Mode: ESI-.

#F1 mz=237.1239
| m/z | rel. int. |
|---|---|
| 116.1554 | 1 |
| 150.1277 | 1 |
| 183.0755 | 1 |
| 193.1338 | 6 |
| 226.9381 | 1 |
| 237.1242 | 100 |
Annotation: Best ion formula, uncertain: C12H17N2O3-. Elutes at 224 s. CE 35.

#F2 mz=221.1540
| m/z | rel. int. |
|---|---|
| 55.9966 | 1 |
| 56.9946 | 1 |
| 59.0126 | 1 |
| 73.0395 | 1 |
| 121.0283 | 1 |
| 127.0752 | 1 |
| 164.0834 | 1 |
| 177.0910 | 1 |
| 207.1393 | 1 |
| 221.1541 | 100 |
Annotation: Best ion formula, uncertain: C14H21O2-. This scan alone may not settle the call. Elutes at 225 s. CE 35.

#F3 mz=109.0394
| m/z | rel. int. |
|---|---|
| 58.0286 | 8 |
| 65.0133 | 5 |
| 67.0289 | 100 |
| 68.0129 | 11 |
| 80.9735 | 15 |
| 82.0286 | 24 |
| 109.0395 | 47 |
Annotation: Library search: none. No formula scored well. Mass differences fit HCN to 82.0286, C2H2O to 67.0289. Elutes at 225 s. CE 35.

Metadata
Acquired on: Q Exactive
Preparation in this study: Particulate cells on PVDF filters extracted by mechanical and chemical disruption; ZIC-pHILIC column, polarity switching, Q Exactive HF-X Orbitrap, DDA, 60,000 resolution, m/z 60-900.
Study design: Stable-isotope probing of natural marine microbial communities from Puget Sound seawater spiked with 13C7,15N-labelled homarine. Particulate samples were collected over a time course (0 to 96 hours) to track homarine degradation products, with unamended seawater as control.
Method: HILIC negative mode DDA
Run type: pooled QC
Sample metadata: material: Marine particulate matter
Title: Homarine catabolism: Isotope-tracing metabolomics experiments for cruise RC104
